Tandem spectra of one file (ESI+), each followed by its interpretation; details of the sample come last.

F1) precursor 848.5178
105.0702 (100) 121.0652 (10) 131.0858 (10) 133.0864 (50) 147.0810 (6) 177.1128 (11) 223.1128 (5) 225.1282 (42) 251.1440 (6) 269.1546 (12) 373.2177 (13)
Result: Tentative composition C46H74NO13+. Confidence 0.56. It comes off at 5.5 min.
Peak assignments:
  105.0702 C8H9+
  121.0652 C8H9O+
  131.0858 C10H11+
  147.0810 C10H11O+
  223.1128 C16H15O+
  225.1282 C16H17O+
  251.1440 C18H19O+
  269.1546 C18H21O2+
  373.2177 C26H29O2+

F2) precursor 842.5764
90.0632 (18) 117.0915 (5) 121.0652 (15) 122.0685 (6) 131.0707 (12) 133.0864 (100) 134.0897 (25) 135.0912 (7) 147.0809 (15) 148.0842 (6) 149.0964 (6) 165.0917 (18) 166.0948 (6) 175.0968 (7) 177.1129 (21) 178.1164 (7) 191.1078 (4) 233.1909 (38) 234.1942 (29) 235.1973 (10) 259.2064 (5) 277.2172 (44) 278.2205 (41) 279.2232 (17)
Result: C42H82NO15+; most likely C42H78O15 as [M+NH4]+. No structure assigned. What was isolated is the M+2 isotope of that ion. Confidence 0.80. It comes off at 5.5 min.

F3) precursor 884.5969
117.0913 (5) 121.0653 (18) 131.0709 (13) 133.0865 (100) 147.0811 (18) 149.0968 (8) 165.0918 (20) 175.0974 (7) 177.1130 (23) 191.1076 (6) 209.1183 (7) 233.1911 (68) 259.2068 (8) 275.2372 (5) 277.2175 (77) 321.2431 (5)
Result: C44H86NO16+; most likely C44H82O16 as [M+NH4]+. No structure assigned. Confidence 0.72. It comes off at 5.5 min.
Peak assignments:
  117.0913 C6H13O2+
  121.0653 C8H9O+
  131.0709 C6H11O3+
  133.0865 C6H13O3+
  147.0811 C10H11O+
  149.0968 C10H13O+
  165.0918 C10H13O2+
  175.0974 C8H15O4+
  177.1130 C8H17O4+
  191.1076 C12H15O2+
  209.1183 C12H17O3+
  233.1911 C16H25O+
  259.2068 C18H27O+
  275.2372 C19H31O+
  277.2175 C18H29O2+
  321.2431 C20H33O3+
Chance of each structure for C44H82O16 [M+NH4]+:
  CC(C)(C)CC(C)(C)c1ccc(OCCOCCOCCOCCOCCOCCOCCOCCOCCOCCOCCOCCOCCOCCOCCO)cc1 (42%)
  CCCCCCCCc1ccc(OCCOCCOCCOCCOCCOCCOCCOCCOCCOCCOCCOCCOCCOCCOCCO)cc1 (12%)
  not listed (46%)

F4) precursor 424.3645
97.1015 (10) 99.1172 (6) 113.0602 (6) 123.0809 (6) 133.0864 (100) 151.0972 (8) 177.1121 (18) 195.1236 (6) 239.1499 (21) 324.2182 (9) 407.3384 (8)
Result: Likely Laureth-5, CCCCCCCCCCCCOCCOCCOCCOCCOCCO or a close isomer (C22H46O6, [M+NH4]+). Likely class: Organooxygen compounds. Confidence 0.87. It comes off at 5.5 min.
Peak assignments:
  97.1015 C7H13+
  99.1172 C7H15+
  113.0602 C6H9O2+
  123.0809 C8H11O+
  151.0972 C6H15O4+
  195.1236 C8H19O5+
  239.1499 C10H23O6+
  407.3384 C22H47O6+
Chance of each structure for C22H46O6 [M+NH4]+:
  Laureth-5, CCCCCCCCCCCCOCCOCCOCCOCCOCCO (38%)
  not listed (62%)

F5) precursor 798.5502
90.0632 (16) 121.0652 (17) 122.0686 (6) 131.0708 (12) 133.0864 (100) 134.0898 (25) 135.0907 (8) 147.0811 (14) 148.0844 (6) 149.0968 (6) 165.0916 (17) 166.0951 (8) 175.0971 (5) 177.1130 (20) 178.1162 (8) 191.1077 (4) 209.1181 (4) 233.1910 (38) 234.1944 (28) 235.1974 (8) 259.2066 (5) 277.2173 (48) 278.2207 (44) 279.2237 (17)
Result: C40H78NO14+; most likely C40H74O14 as [M+NH4]+. No structure assigned. What was isolated is the M+2 isotope of that ion. Confidence 0.76. It comes off at 5.5 min.

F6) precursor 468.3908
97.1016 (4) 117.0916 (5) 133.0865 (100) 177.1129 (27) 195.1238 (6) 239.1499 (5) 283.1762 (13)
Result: [M+NH4]+ of C24H50O7; a weak lead is Hexaethylene glycol monododecyl ether, CCCCCCCCCCCCOCCOCCOCCOCCOCCOCCO or something close to it. Likely class: Organooxygen compounds. Confidence 0.52. It comes off at 5.6 min.
Peak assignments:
  97.1016 C7H13+
  117.0916 C6H13O2+
  195.1238 C8H19O5+
  239.1499 C10H23O6+
  283.1762 C12H27O7+
Chance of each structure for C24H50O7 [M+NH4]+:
  Hexaethylene glycol monododecyl ether, CCCCCCCCCCCCOCCOCCOCCOCCOCCOCCO (34%)
  not listed (66%)

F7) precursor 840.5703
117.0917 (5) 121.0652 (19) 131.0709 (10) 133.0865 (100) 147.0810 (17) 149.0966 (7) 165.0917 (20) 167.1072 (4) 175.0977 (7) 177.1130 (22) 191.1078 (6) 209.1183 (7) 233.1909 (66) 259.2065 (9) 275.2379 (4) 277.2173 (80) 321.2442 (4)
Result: C42H82NO15+; most likely C42H78O15 as [M+NH4]+. No structure assigned. Confidence 0.90. It comes off at 5.6 min.
Peak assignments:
  117.0917 C6H13O2+
  121.0652 C8H9O+
  131.0709 C6H11O3+
  133.0865 C6H13O3+
  147.0810 C10H11O+
  149.0966 C10H13O+
  165.0917 C10H13O2+
  167.1072 C10H15O2+
  175.0977 C8H15O4+
  177.1130 C8H17O4+
  191.1078 C12H15O2+
  209.1183 C12H17O3+
  233.1909 C16H25O+
  259.2065 C18H27O+
  275.2379 C19H31O+
  277.2173 C18H29O2+
  321.2442 C20H33O3+
Chance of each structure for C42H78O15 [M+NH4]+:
  Triton X-100.14, CC(C)(C)CC(C)(C)c1ccc(OCCOCCOCCOCCOCCOCCOCCOCCOCCOCCOCCOCCOCCOCCO)cc1 (45%)
  CCCCCCCCc1ccc(OCCOCCOCCOCCOCCOCCOCCOCCOCCOCCOCCOCCOCCOCCO)cc1 (15%)
  not listed (40%)

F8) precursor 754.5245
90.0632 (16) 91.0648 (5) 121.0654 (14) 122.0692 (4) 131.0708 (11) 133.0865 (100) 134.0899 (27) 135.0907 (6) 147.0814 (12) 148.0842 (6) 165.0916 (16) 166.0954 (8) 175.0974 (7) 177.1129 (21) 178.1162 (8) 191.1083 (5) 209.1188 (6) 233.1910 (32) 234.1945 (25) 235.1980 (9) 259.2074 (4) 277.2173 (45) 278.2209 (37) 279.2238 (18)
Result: Fragments with one fitting formula: 133.0865 C6H13O3+, 131.0708 C6H11O3+, 121.0654 C8H9O+. Possible markers: 133.0865 (polyethylene glycol unit). No formula scored well. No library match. It comes off at 5.6 min.

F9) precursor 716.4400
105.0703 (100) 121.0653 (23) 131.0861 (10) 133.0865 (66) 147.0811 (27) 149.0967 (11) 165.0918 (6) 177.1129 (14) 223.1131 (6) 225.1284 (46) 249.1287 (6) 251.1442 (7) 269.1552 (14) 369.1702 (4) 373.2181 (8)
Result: Fragments with one fitting formula: 149.0967 C10H13O+, 133.0865 C6H13O3+, 131.0861 C10H11+, 121.0653 C8H9O+, 105.0703 C8H9+. Possible markers: 133.0865 (polyethylene glycol unit). Formula candidates: C40H62NO10+ (score 0.30, explains 97%). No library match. It comes off at 5.6 min.

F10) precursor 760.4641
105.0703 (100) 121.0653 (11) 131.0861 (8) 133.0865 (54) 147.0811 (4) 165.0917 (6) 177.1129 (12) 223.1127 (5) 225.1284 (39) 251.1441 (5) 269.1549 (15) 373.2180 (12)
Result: Fragments with one fitting formula: 133.0865 C6H13O3+, 131.0861 C10H11+, 121.0653 C8H9O+, 105.0703 C8H9+. Possible markers: 133.0865 (polyethylene glycol unit). No formula scored well. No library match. It comes off at 5.7 min.

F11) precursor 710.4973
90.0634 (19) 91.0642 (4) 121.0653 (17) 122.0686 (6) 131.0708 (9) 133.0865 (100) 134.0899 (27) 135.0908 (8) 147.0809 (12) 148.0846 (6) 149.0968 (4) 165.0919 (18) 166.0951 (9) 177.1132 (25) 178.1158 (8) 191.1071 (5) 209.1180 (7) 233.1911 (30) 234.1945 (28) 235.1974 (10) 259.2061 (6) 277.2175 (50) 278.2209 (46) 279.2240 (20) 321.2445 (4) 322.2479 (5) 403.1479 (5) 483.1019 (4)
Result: C36H70NO12+; most likely C36H66O12 as [M+NH4]+. No structure assigned. What was isolated is the M+2 isotope of that ion. Confidence 0.74. It comes off at 5.7 min.

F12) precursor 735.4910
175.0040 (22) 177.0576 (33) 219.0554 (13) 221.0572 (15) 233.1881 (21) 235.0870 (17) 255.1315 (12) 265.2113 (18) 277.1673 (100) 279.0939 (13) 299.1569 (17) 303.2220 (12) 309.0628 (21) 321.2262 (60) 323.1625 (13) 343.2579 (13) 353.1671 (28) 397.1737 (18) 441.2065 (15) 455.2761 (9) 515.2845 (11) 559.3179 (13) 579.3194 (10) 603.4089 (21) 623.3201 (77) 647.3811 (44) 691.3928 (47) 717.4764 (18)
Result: Composition C38H71O13+; not identified further. A better scan would help confirm this. Much of the strong signal is not assigned to this ion. It comes off at 5.7 min.

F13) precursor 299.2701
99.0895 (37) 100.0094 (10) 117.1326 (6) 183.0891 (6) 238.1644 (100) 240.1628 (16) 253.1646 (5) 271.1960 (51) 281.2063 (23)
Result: Composition C17H35N2O2+; not identified further. A better scan would help confirm this. Much of the strong signal is not assigned to this ion. It comes off at 5.7 min.

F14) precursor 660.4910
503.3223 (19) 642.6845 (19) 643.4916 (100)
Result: Composition C32H70NO12+; not identified further. A better scan would help confirm this. It comes off at 5.7 min.

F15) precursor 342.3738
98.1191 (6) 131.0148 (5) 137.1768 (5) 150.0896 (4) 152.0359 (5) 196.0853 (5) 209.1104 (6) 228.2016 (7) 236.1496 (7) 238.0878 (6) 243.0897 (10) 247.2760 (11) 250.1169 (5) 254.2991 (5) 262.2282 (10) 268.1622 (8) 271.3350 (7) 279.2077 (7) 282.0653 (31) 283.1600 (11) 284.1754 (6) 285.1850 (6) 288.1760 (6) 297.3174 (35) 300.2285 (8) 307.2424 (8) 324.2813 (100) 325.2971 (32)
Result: Tentative composition C22H48NO+. Much of the strong signal is not assigned to this ion. It comes off at 5.7 min.

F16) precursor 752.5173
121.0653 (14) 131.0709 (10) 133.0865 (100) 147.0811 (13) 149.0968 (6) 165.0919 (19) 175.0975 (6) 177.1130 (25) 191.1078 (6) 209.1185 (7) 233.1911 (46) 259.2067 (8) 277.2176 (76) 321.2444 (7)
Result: [M+NH4]+ of C38H70O13; a weak lead is CC(C)(C)CC(C)(C)c1ccc(OCCOCCOCCOCCOCCOCCOCCOCCOCCOCCOCCOCCO)cc1 or something close to it. Confidence 0.51. It comes off at 5.7 min.
Peak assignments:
  121.0653 C8H9O+
  131.0709 C6H11O3+
  133.0865 C6H13O3+
  147.0811 C10H11O+
  149.0968 C10H13O+
  165.0919 C10H13O2+
  175.0975 C8H15O4+
  177.1130 C8H17O4+
  191.1078 C12H15O2+
  209.1185 C12H17O3+
  233.1911 C16H25O+
  259.2067 C18H27O+
  277.2176 C18H29O2+
  321.2444 C20H33O3+
Chance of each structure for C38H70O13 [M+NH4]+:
  CC(C)(C)CC(C)(C)c1ccc(OCCOCCOCCOCCOCCOCCOCCOCCOCCOCCOCCOCCO)cc1 (42%)
  CCCCCCCCc1ccc(OCCOCCOCCOCCOCCOCCOCCOCCOCCOCCOCCOCCO)cc1 (17%)
  not listed (41%)

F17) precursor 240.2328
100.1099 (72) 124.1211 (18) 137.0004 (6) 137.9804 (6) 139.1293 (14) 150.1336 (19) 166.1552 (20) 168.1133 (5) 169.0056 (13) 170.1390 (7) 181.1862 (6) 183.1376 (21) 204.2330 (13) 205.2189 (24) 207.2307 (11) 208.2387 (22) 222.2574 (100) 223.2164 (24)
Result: Tentative composition C15H30NO+. A better scan would help confirm this. Much of the strong signal is not assigned to this ion. It comes off at 5.8 min.

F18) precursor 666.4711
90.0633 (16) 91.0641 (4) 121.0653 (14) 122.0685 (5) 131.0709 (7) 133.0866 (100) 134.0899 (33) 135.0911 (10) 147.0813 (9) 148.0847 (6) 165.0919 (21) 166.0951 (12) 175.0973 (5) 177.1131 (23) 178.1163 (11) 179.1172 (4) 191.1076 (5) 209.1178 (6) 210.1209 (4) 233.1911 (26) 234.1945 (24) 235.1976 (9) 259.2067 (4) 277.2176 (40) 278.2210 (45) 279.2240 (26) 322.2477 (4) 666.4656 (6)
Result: C34H66NO11+; most likely C34H62O11 as [M+NH4]+. No structure assigned. What was isolated is the M+2 isotope of that ion. Confidence 0.79. It comes off at 5.8 min.

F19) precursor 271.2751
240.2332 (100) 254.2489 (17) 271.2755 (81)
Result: C16H35N2O+; most likely C16H34N2O as [M+H]+. No structure assigned. Confidence 0.99. It comes off at 5.8 min.
Peak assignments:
  240.2332 C15H30NO+
  254.2489 C16H32NO+
  271.2755 precursor
Chance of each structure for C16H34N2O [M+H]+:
  N-[3-(methylamino)propyl]dodecanamide, CCCCCCCCCCCC(=O)NCCCNC (30%)
  N-(3-aminopropyl)-N-methyldodecanamide, CCCCCCCCCCCC(=O)N(C)CCCN (7%)
  not listed (63%)

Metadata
Organism or sample type: Homo sapiens
Instrument: LTQ Orbitrap Velos
This injection: strain: HEK293T-ACE2; time: 24 h; material: cells; treatment: mock infection
Title: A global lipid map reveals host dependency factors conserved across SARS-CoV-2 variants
